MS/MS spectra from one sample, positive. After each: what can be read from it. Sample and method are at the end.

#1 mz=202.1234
145.0888,1.0 / 173.0838,1.4 / 174.0916,45.1 = C11H12NO+ / 175.0952,3.9 / 202.1229,100.0 = C13H16NO+ precursor
Annotation: Tentatively 6-ethoxy-2,4-dimethylquinoline, CCOc1ccc2nc(C)cc(C)c2c1 (C13H15NO, [M+H]+). Class: Quinolines and derivatives. RT 0.2 min.
Candidates for C13H15NO [M+H]+, with the chance of each: 6-ethoxy-2,4-dimethylquinoline, CCOc1ccc2nc(C)cc(C)c2c1: 67%; none of these: 33%

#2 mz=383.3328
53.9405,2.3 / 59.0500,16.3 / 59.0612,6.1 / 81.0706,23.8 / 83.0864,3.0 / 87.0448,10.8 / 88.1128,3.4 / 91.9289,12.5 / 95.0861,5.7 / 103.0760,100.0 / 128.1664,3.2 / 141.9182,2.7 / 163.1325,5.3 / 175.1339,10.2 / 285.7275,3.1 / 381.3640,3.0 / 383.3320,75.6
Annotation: Best ion formula, uncertain: C27H43O+. This spectrum alone may not be enough to confirm it. Much of the strong signal is not assigned to this ion. RT 0.7 min.

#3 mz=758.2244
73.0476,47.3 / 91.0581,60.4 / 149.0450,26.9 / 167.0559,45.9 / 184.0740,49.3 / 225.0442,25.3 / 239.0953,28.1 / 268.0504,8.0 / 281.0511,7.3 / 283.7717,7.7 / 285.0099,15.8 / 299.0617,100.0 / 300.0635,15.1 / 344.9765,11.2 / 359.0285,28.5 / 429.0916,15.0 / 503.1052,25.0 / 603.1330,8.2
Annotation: Likely siloxane background ion. RT 1.4 min.

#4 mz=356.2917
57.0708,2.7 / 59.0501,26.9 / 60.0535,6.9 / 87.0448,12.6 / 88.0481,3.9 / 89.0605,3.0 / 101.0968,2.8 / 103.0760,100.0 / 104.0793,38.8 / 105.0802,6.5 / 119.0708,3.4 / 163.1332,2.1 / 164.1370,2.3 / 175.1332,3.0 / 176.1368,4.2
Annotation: C17H40NO6+; most likely C17H36O6 as [M+NH4]+. No structure assigned. What was isolated is the M+2 isotope of that ion. RT 0.3 min.

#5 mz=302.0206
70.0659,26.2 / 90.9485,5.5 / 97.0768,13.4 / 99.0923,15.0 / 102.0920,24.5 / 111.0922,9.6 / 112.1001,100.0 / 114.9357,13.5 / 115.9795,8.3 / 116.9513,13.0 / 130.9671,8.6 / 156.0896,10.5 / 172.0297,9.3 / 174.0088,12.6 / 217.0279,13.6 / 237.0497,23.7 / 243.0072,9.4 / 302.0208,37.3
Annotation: Fragments with one fitting formula: 99.0923 C5H11N2+, 97.0768 C5H9N2+, 70.0659 C4H8N+. Commonly read as 70.0659 (proline immonium), though other structures fit. No confident formula. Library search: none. RT 1.5 min.

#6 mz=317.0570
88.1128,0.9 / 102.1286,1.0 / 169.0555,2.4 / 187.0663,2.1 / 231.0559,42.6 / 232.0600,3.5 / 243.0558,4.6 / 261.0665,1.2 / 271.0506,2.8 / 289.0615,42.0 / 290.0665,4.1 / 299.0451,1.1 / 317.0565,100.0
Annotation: Candidate ion formulas, none certain: C10H13N4O6S+ 0.09. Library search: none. RT 1.5 min.

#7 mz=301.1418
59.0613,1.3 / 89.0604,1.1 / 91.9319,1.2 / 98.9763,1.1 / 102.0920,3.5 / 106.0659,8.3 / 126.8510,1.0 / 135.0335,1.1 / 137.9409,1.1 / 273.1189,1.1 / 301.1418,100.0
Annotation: Fragments with one fitting formula: 106.0659 C7H8N+, 89.0604 C4H9O2+, 59.0613 C2H7N2+. No confident formula. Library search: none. RT 0.9 min.

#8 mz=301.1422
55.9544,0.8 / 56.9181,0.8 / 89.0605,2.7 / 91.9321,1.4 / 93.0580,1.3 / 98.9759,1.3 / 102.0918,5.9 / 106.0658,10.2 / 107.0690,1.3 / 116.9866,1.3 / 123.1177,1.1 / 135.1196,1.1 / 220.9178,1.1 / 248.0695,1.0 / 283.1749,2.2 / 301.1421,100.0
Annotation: Fragments with one fitting formula: 123.1177 C9H15+, 106.0658 C7H8N+, 89.0605 C4H9O2+. Commonly read as 89.0605 (polyethylene glycol unit), though other structures fit. No confident formula. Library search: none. RT 0.2 min.

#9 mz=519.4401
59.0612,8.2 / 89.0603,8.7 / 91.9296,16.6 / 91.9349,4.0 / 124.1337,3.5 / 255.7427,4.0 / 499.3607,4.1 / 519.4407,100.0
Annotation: Best ion formula, uncertain: C31H60NaO4+. This ion alone may not settle the call. RT 1.5 min.

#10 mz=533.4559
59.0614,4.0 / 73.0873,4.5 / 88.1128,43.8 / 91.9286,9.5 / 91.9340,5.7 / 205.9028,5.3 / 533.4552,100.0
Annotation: The ion is C32H62NaO4+. This ion alone may not settle the call. RT 1.5 min.

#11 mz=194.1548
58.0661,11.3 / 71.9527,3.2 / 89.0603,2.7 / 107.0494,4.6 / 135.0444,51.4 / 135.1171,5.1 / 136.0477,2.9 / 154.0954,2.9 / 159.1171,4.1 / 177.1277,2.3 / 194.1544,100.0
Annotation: C12H20NO+; most likely C12H19NO as [M+H]+. No structure assigned. RT 0.8 min.

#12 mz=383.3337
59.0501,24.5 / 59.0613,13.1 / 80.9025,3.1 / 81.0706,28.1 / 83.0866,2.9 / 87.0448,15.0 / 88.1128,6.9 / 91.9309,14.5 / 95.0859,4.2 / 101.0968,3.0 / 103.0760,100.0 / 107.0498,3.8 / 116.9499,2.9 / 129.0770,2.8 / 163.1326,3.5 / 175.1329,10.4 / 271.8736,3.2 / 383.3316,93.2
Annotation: Fragments with one fitting formula: 88.1128 C5H14N+, 87.0448 C4H7O2+, 81.0706 C6H9+, 59.0613 C2H7N2+, 59.0501 C3H7O+. No confident formula. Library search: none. RT 0.1 min.

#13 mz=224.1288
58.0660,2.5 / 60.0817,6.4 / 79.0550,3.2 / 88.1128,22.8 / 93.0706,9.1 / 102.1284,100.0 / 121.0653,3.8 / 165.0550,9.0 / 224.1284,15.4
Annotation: The ion is C12H18NO3+. This scan alone may not settle the call. RT 1.5 min.

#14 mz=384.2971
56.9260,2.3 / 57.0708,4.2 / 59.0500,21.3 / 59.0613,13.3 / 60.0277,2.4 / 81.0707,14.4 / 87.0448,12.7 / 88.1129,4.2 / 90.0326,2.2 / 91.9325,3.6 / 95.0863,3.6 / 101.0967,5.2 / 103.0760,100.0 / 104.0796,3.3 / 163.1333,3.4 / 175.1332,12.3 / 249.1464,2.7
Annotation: Fragments with one fitting formula: 87.0448 C4H7O2+, 81.0707 C6H9+, 59.0613 C2H7N2+, 59.0500 C3H7O+. Candidate ion formulas, none certain: C19H38N5O3+ 0.39. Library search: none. RT 0.7 min.

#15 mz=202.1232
145.0889,1.1 / 173.0839,1.5 / 174.0916,43.0 = C11H12NO+ / 175.0950,3.8 / 202.1229,100.0 = C13H16NO+ precursor
Annotation: Tentatively 6-ethoxy-2,4-dimethylquinoline, CCOc1ccc2nc(C)cc(C)c2c1 (C13H15NO, [M+H]+). Class: Quinolines and derivatives. RT 0.9 min.
Candidates for C13H15NO [M+H]+, with the chance of each: 6-ethoxy-2,4-dimethylquinoline, CCOc1ccc2nc(C)cc(C)c2c1: 67%; none of these: 33%

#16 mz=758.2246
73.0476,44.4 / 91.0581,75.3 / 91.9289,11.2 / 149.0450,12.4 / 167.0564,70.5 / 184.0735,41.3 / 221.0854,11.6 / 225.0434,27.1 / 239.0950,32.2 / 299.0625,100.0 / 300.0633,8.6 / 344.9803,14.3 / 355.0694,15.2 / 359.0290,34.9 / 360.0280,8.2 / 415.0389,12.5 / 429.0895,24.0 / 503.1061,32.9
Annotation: Likely siloxane background ion. RT 0.4 min.

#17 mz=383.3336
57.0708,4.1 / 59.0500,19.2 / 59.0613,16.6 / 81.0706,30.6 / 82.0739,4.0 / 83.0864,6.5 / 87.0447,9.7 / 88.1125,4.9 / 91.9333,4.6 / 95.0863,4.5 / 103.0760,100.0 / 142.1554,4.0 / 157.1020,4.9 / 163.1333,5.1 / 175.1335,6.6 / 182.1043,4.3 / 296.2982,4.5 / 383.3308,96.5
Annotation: Best ion formula, uncertain: C27H43O+. This scan alone may not settle the call. RT 1.4 min.

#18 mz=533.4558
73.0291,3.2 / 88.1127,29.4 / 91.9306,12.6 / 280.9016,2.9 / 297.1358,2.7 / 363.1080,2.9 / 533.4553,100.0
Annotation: The ion is C32H62NaO4+. This ion alone may not settle the call. RT 1.1 min.

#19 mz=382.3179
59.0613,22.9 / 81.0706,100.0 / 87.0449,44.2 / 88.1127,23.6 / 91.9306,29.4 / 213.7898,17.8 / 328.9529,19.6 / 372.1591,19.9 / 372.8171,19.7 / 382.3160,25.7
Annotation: Fragments with one fitting formula: 88.1127 C5H14N+, 87.0449 C4H7O2+, 81.0706 C6H9+, 59.0613 C2H7N2+. Candidate ion formulas, none certain: C20H40N5O2+ 0.14. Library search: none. RT 0.8 min.

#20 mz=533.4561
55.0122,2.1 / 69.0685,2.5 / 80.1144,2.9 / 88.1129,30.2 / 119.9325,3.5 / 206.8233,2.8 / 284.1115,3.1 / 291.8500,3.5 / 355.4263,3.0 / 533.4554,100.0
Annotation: The ion is C32H62NaO4+. This ion alone may not settle the call. RT 0.4 min.

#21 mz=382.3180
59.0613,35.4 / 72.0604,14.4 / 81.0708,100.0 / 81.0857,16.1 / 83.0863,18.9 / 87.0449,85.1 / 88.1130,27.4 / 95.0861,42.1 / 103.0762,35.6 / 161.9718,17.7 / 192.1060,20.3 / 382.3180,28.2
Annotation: Fragments with one fitting formula: 95.0861 C7H11+, 88.1130 C5H14N+, 87.0449 C4H7O2+, 83.0863 C6H11+, 81.0708 C6H9+, 59.0613 C2H7N2+. Candidate ion formulas, none certain: C20H40N5O2+ 0.13. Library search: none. RT 0.1 min.

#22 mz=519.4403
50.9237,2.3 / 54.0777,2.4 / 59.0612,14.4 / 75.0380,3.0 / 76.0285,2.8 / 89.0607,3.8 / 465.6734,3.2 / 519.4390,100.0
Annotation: Best ion formula, uncertain: C31H60NaO4+. This ion alone may not settle the call. RT 1.1 min.

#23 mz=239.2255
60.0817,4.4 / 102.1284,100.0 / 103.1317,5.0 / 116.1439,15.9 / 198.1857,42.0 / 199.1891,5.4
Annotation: Fragments with one fitting formula: 102.1284 C6H16N+. No confident formula. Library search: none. RT 1.5 min.

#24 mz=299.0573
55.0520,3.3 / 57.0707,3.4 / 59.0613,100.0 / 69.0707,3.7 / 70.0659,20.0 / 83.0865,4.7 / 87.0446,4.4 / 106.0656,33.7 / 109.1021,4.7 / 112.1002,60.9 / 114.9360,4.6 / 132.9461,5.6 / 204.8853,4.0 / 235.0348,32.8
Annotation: Fragments with one fitting formula: 106.0656 C7H8N+, 70.0659 C4H8N+, 59.0613 C2H7N2+. Commonly read as 70.0659 (proline immonium), though other structures fit. No confident formula. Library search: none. RT 1.5 min.

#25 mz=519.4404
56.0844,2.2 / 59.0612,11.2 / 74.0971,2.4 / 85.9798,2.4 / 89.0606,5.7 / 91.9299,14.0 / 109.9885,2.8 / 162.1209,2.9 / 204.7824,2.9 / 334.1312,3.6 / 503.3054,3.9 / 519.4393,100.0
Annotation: Best ion formula, uncertain: C31H60NaO4+. This ion alone may not settle the call. RT 0.4 min.

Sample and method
Source: Homo sapiens
MS platform: Q-Exactive
Preparation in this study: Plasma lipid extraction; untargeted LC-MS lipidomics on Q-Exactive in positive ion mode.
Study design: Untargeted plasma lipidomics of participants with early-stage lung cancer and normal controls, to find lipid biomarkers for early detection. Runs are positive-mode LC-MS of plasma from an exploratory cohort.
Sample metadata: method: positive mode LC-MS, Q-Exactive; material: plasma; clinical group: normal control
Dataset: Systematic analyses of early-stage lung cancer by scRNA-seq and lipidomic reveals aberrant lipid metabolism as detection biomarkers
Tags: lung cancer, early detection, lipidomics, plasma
